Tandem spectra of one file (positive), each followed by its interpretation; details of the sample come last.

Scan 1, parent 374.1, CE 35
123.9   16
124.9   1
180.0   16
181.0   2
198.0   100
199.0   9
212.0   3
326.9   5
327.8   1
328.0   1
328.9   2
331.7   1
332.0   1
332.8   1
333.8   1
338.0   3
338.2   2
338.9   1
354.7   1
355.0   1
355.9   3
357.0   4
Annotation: Best ion formula, uncertain: C15H20NO10+. This spectrum alone may not be enough to confirm it. Retention time: 930 s.

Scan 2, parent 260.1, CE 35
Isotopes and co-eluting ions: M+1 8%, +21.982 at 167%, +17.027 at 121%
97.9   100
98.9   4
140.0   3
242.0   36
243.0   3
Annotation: Ion formula C11H18NO6+; adduct and structure open. This ion alone may not settle the call. Retention time: 1188 s.

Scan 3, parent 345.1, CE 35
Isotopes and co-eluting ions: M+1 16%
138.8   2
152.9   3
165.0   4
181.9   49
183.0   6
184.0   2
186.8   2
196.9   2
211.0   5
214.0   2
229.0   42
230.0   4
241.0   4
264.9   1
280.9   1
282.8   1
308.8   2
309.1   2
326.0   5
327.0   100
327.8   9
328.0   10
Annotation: Best ion formula, uncertain: C12H18NaO10+. This spectrum alone may not be enough to confirm it. Retention time: 433 s.

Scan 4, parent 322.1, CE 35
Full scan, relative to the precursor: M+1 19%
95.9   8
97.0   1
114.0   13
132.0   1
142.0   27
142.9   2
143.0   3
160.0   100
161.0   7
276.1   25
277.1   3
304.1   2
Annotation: Best ion formula, uncertain: C13H24NO8+. This spectrum alone may not be enough to confirm it. Retention time: 413 s.

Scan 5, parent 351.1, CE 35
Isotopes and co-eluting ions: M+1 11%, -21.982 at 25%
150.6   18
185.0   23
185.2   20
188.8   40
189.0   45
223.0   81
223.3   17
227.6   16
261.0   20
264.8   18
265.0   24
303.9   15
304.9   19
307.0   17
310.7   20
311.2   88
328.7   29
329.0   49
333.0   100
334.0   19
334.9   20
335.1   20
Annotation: Best ion formula, uncertain: C15H20NaO8+. This spectrum alone may not be enough to confirm it. Retention time: 1527 s.

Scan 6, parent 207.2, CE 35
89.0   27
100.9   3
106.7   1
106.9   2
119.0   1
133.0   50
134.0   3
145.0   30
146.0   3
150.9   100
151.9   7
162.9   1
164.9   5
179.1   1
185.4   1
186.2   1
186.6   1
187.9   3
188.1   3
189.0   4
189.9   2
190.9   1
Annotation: Best ion formula, uncertain: C10H23O4+. This spectrum alone may not be enough to confirm it. Retention time: 619 s.

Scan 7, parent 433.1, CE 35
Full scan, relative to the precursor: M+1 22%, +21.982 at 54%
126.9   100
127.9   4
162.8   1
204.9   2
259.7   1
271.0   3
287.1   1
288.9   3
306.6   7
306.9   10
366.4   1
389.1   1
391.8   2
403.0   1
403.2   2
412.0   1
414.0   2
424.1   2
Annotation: Best ion formula, uncertain: C18H25O12+. This spectrum alone may not be enough to confirm it. Retention time: 1539 s.

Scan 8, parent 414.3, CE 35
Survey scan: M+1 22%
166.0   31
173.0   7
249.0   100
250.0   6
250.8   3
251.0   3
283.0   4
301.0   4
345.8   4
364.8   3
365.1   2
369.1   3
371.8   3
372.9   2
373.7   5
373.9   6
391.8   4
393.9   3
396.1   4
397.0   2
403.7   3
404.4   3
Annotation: Best ion formula, uncertain: C22H40NO6+. This spectrum alone may not be enough to confirm it. Retention time: 1111 s.

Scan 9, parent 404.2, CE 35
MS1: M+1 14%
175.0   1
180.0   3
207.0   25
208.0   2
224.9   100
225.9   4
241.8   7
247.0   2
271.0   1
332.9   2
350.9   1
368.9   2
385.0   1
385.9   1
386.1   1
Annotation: Best ion formula, uncertain: C17H26NO10+. This spectrum alone may not be enough to confirm it. Retention time: 1806 s.

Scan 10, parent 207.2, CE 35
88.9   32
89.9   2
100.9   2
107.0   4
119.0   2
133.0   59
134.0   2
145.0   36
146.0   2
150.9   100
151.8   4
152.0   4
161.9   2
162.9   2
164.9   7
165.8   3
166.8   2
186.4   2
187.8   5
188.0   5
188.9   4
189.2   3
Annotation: Best ion formula, uncertain: C10H23O4+. This spectrum alone may not be enough to confirm it. Retention time: 725 s.

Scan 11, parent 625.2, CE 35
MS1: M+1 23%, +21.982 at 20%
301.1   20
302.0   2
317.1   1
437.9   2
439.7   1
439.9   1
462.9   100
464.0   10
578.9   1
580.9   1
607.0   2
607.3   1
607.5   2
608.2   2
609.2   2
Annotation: Best ion formula, uncertain: C28H33O16+. This spectrum alone may not be enough to confirm it. Retention time: 1440 s.

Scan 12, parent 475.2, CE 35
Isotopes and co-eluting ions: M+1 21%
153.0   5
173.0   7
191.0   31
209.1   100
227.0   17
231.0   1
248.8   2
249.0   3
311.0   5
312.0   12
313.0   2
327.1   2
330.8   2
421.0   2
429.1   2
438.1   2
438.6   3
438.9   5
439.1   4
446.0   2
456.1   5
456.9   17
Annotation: Best ion formula, uncertain: C22H35O11+. This spectrum alone may not be enough to confirm it. Retention time: 1893 s.

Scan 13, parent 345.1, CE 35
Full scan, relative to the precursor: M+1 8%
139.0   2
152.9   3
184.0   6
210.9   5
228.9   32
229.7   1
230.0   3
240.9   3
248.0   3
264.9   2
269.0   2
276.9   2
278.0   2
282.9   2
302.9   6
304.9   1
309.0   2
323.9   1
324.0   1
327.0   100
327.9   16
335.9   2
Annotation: Best ion formula, uncertain: C12H18NaO10+. This spectrum alone may not be enough to confirm it. Retention time: 501 s.

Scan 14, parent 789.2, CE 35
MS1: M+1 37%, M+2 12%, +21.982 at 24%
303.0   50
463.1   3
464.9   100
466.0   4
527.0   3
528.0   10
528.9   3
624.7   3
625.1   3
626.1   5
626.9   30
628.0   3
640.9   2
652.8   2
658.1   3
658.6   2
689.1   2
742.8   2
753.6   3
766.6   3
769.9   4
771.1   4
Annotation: Best ion formula, uncertain: C33H41O22+. This scan alone may not settle the call. Retention time: 1397 s.

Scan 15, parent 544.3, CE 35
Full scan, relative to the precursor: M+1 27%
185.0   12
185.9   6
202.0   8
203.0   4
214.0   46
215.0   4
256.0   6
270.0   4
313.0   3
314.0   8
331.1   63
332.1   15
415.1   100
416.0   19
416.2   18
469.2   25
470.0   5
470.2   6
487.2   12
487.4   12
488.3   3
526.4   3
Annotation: Best ion formula, uncertain: C24H42N5O9+. This spectrum alone may not be enough to confirm it. Retention time: 1757 s.

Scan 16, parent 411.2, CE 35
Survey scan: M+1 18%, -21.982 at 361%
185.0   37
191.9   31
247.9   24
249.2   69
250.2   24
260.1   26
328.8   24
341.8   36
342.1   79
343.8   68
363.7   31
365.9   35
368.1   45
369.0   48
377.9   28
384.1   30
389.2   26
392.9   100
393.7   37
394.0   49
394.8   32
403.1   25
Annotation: Best ion formula, uncertain: C19H32NaO8+. This spectrum alone may not be enough to confirm it. Retention time: 1688 s.

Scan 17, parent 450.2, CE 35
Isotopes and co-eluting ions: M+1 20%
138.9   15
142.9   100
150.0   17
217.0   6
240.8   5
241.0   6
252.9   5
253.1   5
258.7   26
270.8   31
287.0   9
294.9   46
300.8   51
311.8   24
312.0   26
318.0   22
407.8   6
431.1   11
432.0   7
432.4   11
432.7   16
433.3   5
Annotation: Best ion formula, uncertain: C18H28NO12+. This spectrum alone may not be enough to confirm it. Retention time: 1249 s.

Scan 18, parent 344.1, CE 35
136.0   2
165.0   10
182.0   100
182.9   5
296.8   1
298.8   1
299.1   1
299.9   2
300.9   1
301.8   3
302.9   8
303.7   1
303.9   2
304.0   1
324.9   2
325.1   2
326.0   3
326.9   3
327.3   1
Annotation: Best ion formula, uncertain: C15H22NO8+. This spectrum alone may not be enough to confirm it. Retention time: 625 s.

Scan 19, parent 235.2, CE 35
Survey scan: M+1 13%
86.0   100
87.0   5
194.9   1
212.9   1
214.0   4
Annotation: Best ion formula, uncertain: C14H23N2O+. This spectrum alone may not be enough to confirm it. Retention time: 1687 s.

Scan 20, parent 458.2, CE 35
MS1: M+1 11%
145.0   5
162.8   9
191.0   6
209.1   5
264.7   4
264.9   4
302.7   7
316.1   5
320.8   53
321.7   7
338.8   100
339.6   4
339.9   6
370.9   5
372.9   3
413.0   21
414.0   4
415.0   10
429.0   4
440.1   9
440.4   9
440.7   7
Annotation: Best ion formula, uncertain: C19H32N5O8+. This spectrum alone may not be enough to confirm it. Retention time: 1969 s.

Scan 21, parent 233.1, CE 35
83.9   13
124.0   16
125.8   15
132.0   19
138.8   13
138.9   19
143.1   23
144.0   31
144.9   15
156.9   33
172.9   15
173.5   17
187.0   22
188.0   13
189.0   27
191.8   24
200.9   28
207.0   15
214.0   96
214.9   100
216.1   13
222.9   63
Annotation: Best ion formula, uncertain: C7H14NaO7+. This spectrum alone may not be enough to confirm it. Retention time: 425 s.

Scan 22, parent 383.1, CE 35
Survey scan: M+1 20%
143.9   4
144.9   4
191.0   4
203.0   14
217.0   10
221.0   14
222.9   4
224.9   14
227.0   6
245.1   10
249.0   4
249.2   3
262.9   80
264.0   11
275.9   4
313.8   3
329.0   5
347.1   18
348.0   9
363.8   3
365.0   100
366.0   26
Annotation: Best ion formula, uncertain: C17H23N2O8+. This spectrum alone may not be enough to confirm it. Retention time: 923 s.

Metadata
Organism listed for the study: Lotus japonicus
Instrument: LTQ-FT (Thermo Fisher Scientific)
Sample: tissue: stem; ecotype: B-129; organism: Lotus japonicus
Data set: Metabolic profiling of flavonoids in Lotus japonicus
